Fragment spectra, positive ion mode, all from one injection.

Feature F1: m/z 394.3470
134.0971 203 C9H12N+
135.1020 33
322.2558 36 C23H32N+ (*C(C)(C)c1ccc(Nc2ccc(C(C)(C)CC(C)(C)C)cc2)cc1)
323.2552 38
394.3460 999 precursor
What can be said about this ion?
[M+H]+ of C28H43N, probably DODPA, CC(C)(C)CC(C)(C)c1ccc(Nc2ccc(C(C)(C)CC(C)(C)C)cc2)cc1. Retention 11.9 min.
Ranked candidates for C28H43N [M+H]+: 0.71 DODPA, CC(C)(C)CC(C)(C)c1ccc(Nc2ccc(C(C)(C)CC(C)(C)C)cc2)cc1; 0.12 CCCCCC(C)(C)c1ccc(Nc2ccc(C(C)(C)CCCCC)cc2)cc1; 0.04 CCC(C)(C)C(C)(C)c1ccc(Nc2ccc(C(C)(C)C(C)(C)CC)cc2)cc1; 0.13 none of these

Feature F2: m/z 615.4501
133.0853 302
144.0773 225
155.0991 95
166.0906 132
177.1125 302
188.1040 121
210.1156 86
221.1384 119
265.1624 81 C12H25O6+
333.1884 66
377.2161 75
421.2380 100
613.3434 64
615.4430 999 precursor
Identity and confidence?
Tentatively CCCCCCCCCCCCCCCCCC(=O)OCCOCCOCCOCCOCCOCCOCCO or a related isomer (C32H64O9, [M+Na]+). Another ion of the same compound would help confirm this. Retention 10.7 min.

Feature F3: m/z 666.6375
283.2625 69 C18H35O2+
309.2780 97 C20H37O2+
311.2956 999 C20H39O2+
312.3000 229
313.2993 57
663.5457 43
666.6384 224 precursor
Annotation?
Tentative composition C42H84NO4+. Retention 11.8 min.
Ranked candidates for C42H84NO4 [M]+: 0.30 dimethylbis[2-(octadecanoyloxy)ethyl]azanium, CCCCCCCCCCCCCCCCCC(=O)OCC[N+](C)(C)CCOC(=O)CCCCCCCCCCCCCCCCC; 0.70 none of these

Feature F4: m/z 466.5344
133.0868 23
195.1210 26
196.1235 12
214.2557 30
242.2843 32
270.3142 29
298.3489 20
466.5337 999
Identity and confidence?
The ion is C32H68N+. Retention 11.3 min.

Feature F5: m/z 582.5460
227.2021 101 C14H27O2+
255.2324 923 C16H31O2+
256.2368 226
282.2796 72 C18H36NO+
283.2635 999 C18H35O2+
284.2658 276
311.2935 149 C20H39O2+
582.5433 344 precursor
What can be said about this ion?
Tentative composition C36H72NO4+. Likely class: Fatty Acyls. Retention 11.4 min.

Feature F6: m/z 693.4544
125.0951 23
171.1008 30
211.0958 64
227.1265 43
309.2769 25
437.2097 164 C21H34NaO8+
438.2178 41
483.3692 40
505.3483 263
506.3543 63
507.3593 23
690.4694 28
691.4384 38
693.4545 999 precursor
Annotation?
Tentative composition C37H66NaO10+. Retention 10.8 min.

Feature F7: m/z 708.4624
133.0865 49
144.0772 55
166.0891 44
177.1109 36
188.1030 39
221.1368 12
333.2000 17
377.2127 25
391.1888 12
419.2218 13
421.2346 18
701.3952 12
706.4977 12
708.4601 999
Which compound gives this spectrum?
Candidate ion formulas, none certain: C39H67NO8P+ (score 0.08, explains 88%). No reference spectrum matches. Retention 10.6 min.

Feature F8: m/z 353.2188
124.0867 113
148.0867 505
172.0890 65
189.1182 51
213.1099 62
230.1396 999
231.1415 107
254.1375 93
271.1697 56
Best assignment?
Candidate ion formulas, none certain: C17H29N4O4+ (score 0.13, explains 85%). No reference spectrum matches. Retention 14.2 min.

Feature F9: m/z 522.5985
270.3158 33 C18H40N+
298.3449 32 C20H44N+
522.5986 999 precursor
Best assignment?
The ion is C36H76N+. Retention 14.0 min.

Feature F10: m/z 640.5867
255.2313 122 C16H31O2+
283.2638 999 C18H35O2+
284.2688 145
285.2726 35
311.2962 77 C20H39O2+
640.5886 178 precursor
Best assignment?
Tentative composition C39H78NO5+. Retention 11.9 min.

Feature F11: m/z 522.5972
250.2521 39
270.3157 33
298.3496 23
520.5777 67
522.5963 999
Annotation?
The ion is C36H76N+. Retention 12.8 min.

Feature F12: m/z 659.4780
133.0860 194
144.0779 130
155.1010 41
166.0909 77
177.1131 192
188.1035 50
199.1287 37 C9H20NaO3+
210.1167 60
221.1407 61
333.1873 62
377.2169 51
421.2406 67
657.3607 43
659.4694 999 precursor
What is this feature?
Tentative composition C34H68NaO10+. This scan alone may not settle the call. Retention 10.7 min.
Ranked candidates for C34H68O10 [M+Na]+: 0.31 CCCCCCCCCCCCCCCCCC(=O)OCCOCCOCCOCCOCCOCCOCCOCCO; 0.07 CC(C)CCCCCCCCCCCCCCC(=O)OCCOCCOCCOCCOCCOCCOCCOCCO; 0.62 none of these

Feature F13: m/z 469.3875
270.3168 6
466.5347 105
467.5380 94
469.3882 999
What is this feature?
The ion is C26H54NaO5+. Another ion of the same compound would help confirm this. Retention 11.3 min.

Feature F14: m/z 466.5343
214.2563 37
270.3168 66 C18H40N+ (loss of C14H28)
466.5350 999 precursor
Annotation?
The ion is C32H68N+. Likely class: Organonitrogen compounds. This scan alone may not settle the call. Retention 11.2 min.
Ranked candidates for C32H68N [M]+: 0.21 hexadecyl-dimethyl-tetradecylazanium, CCCCCCCCCCCCCCCC[N+](C)(C)CCCCCCCCCCCCCC; 0.07 hexadecan-2-yl-dimethyl-tetradecylazanium, CCCCCCCCCCCCCCC(C)[N+](C)(C)CCCCCCCCCCCCCC; 0.72 none of these

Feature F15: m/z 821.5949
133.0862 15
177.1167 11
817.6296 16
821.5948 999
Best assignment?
Tentative composition C42H86NaO13+. Retention 11.1 min.

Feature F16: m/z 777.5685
133.0877 18 C6H13O3+
177.1105 15 C8H17O4+
184.0784 22
777.5692 999 precursor
What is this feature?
The ion is C40H82NaO12+. Another ion of the same compound would help confirm this. Retention 11.1 min.

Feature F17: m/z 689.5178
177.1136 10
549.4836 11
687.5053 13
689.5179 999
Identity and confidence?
Tentative composition C38H74O8P+. This scan alone may not settle the call. Retention 11.2 min.

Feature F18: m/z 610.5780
255.2320 282 C16H31O2+
283.2641 999 C18H35O2+
284.2675 260
285.2705 42
311.2965 171 C20H39O2+
312.2982 54
610.5757 170 precursor
What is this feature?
Tentative composition C38H76NO4+. Retention 12.0 min.
Ranked candidates for C38H76NO4 [M]+: 0.36 bis(2-hexadecanoyloxyethyl)-dimethylazanium, CCCCCCCCCCCCCCCC(=O)OCC[N+](C)(C)CCOC(=O)CCCCCCCCCCCCCCC; 0.64 none of these

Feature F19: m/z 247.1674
107.0608 106 C6H7N2+ (loss of C6H12N4)
124.0880 999 C6H10N3+ (loss of C6H9N3)
125.0904 69
148.0874 302 C8H10N3+ (loss of C4H9N3)
165.1146 124 C8H13N4+ (loss of C4H6N2)
189.1136 59 C10H13N4+ (loss of C2H6N2)
Which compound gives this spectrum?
Tentative composition C12H19N6+. Retention 14.2 min.

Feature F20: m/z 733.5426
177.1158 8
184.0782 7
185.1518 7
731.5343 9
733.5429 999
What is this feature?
Tentative composition C38H78NaO11+. This scan alone may not settle the call. Retention 11.1 min.

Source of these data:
Study organism: Homo sapiens
Mass spectrometer: maXis
Health: asthma
Material: child mattress dust
Study: Mattress Dust
Keywords: asthma
Accession: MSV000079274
